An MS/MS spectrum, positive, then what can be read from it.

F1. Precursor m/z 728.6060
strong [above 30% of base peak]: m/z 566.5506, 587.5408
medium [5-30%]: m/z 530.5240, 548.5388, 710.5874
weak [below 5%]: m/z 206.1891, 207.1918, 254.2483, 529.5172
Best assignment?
Tentative composition C42H82NO8+. Observed at 6.7 min.
Fragment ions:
548.5388 C36H70NO2+
566.5506 C36H72NO3+
587.5408 C39H71O3+
710.5874 C42H80NO7+

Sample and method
Organism or sample type: Aedes albopictus
Study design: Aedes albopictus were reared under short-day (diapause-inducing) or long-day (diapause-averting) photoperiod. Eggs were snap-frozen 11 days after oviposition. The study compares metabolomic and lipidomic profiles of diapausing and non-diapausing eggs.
Time: 11 days post-oviposition
Material: eggs
Method: QTOF positive mode
Treatment: long day photoperiod (16h light:8h dark), non-diapause
Data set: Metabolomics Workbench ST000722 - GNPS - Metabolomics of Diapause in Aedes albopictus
